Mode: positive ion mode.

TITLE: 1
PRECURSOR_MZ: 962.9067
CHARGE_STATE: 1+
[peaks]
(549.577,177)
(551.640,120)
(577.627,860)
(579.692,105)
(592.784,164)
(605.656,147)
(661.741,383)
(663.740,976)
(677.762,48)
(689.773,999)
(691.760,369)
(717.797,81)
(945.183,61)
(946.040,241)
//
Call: Fragments: 663.740 C46H95O+, 605.656 C42H85O+, 577.627 C40H81O+. Ion formula probably C61H120NO6+. (p = 0.82). Retention time: 4413 s.

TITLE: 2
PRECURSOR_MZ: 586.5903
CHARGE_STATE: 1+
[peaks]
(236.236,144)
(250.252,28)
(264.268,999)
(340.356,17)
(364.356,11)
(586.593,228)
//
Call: Likely formula C40H79NO3 ([M+H-2H2O]+, ion C40H76NO+). Class: Sphingolipids. (p = 0.86). Retention time: 3862 s.

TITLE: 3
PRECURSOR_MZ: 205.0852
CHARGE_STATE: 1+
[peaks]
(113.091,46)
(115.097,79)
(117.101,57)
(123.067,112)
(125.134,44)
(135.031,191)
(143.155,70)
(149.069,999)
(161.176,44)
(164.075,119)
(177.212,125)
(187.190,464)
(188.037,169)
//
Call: By mass alone: 117.101 C5H13N2O+. Retention time: 4226 s.

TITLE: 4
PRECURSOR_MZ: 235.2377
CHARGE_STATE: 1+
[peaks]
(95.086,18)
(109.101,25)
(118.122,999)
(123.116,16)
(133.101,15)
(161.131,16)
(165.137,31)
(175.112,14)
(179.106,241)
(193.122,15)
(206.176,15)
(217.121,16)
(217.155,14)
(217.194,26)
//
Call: Ion formula probably C12H31N2O2+. The call may need more than this one scan. (p = 0.76). Retention time: 4966 s.

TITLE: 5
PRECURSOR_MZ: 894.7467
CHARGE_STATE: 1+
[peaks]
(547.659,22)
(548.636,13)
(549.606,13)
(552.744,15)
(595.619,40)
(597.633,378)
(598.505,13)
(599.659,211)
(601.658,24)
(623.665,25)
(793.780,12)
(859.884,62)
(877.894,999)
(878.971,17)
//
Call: Ion formula probably C57H100NO6+. A better scan would help confirm this. Some main peaks are unassigned, so the spectrum may be mixed. Retention time: 4122 s.

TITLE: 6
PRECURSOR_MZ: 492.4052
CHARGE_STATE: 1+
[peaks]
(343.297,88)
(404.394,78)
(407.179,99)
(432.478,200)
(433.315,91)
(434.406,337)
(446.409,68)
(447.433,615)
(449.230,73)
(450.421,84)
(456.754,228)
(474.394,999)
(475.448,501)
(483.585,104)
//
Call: Ion formula probably C30H54NO4+. Retention time: 5027 s.

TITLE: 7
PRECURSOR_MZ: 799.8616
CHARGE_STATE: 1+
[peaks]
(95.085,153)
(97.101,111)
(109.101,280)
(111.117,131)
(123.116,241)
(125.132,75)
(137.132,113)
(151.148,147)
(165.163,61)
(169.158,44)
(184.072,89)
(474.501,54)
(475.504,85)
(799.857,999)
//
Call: By mass alone: 151.148 C11H19+, 123.116 C9H15+, 111.117 C8H15+, 109.101 C8H13+, 95.085 C7H11+. Retention time: 4411 s.

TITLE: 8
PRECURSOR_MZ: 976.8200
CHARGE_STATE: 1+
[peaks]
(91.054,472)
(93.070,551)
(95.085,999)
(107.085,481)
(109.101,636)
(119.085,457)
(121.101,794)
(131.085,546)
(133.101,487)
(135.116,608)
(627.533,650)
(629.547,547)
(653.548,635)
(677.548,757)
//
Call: By mass alone: 135.116 C10H15+, 121.101 C9H13+, 109.101 C8H13+, 95.085 C7H11+, 93.070 C7H9+. Retention time: 4233 s.

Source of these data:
Species: Homo sapiens
MS platform: LTQ Orbitrap Velos
Preparation in this study: MPLEx chloroform/methanol extraction of cells, lipid (organic) phase dried; LC-MS/MS lipidomics in positive mode on a C18 HSS T3 column, LTQ Orbitrap Velos.
Material: primary lung fibroblasts
Treatment: icMERS-CoV infection
Time: 12 h
Method: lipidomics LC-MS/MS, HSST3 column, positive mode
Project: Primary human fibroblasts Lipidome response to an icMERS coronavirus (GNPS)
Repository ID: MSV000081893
